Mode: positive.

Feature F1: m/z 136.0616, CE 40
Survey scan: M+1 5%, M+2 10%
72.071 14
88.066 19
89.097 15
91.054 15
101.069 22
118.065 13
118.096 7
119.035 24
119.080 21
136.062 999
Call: Ion formula C5H6N5+; adduct and structure open. Retention time: 4.1 min.

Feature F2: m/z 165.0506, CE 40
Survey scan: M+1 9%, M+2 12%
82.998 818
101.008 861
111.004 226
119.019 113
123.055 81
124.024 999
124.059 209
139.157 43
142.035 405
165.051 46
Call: Probably not a sample metabolite as such: magnesium adduct ion, MgC6H9N2O2+. (p = 0.87). Retention time: 4.2 min.

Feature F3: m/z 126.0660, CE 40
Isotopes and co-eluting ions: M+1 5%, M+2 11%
81.045 999 C4H5N2+ loss of CH3NO
82.052 281
108.044 42
108.055 160 C5H6N3+ loss of H2O
109.063 300 C5H7N3+•
126.066 602 C5H8N3O+ precursor
Call: Tentatively (NE)-N-[2-(1H-imidazol-5-yl)ethylidene]hydroxylamine, ON=CCc1cnc[nH]1 (C5H7N3O, [M+H]+). (p = 0.56). Retention time: 4.2 min.
Ranked candidates for C5H7N3O [M+H]+: (NE)-N-[2-(1H-imidazol-5-yl)ethylidene]hydroxylamine, ON=CCc1cnc[nH]1: 0.56; other: 0.44

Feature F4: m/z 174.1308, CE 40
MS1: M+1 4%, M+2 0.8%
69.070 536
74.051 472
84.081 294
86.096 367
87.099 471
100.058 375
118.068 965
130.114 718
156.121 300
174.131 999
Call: Tentative composition C9H20NS+. The call may need more than this one scan. Retention time: 4.3 min.

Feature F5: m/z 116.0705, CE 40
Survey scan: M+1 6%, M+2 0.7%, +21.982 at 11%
70.065 999 C4H8N+ loss of CH2O2
116.071 303 C5H10NO2+ precursor
Call: Ion formula C5H10NO2+; adduct and structure open. Class: Carboxylic acids and derivatives. A better scan would help confirm this. (p = 0.98). Retention time: 4.5 min.
Ranked candidates for C5H9NO2 [M+H]+: Proline, O=C(O)C1CCCN1: 0.31; Allylglycine, C=CCC(N)C(=O)O: 0.03; other: 0.66

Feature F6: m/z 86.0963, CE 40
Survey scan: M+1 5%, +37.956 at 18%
57.058 286
58.065 72 C3H8N+ loss of C2H4
69.034 73
69.070 999 C5H9+ loss of NH3
86.096 920 C5H12N+ precursor
Call: Likely formula C5H11N ([M+H]+, ion C5H12N+). (p = 0.81). Retention time: 4.5 min.

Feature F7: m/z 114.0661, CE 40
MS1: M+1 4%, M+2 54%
61.108 11
82.537 22
86.071 138 C3H8N3+ loss of CO
95.648 13
97.604 14
114.066 999 C4H8N3O+ precursor
Call: Likely formula C4H7N3O ([M+H]+, ion C4H8N3O+). A better scan would help confirm this. (p = 0.74). Retention time: 4.7 min.
Ranked candidates for C4H7N3O [M+H]+: Creatinine, CN1CC(=O)NC1=N: 0.25; other: 0.75

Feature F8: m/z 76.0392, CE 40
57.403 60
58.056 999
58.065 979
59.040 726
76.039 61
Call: Ion formula C2H6NO2+; adduct and structure open. Some main peaks are unassigned, so the spectrum may be mixed. The spectrum may be mixed. Retention time: 4.7 min.

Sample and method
Organism or sample type: Mus musculus
Instrument: Thermo Q Exactive Orbitrap
Preparation in this study: Organoids washed in PBS, flash-frozen; extracted with 80% methanol and freeze-thaw, speedvac dried, resuspended in 80% acetonitrile; HILIC (XBridge BEH Amide) Q Exactive Orbitrap, polarity switching, m/z 60-900, data-dependent MS2.
Extract: 80% methanol
Treatment: none (no isotopic labeling)
Material: embryonic stem cell derived eye organoids
Genotype: wild type
Strain: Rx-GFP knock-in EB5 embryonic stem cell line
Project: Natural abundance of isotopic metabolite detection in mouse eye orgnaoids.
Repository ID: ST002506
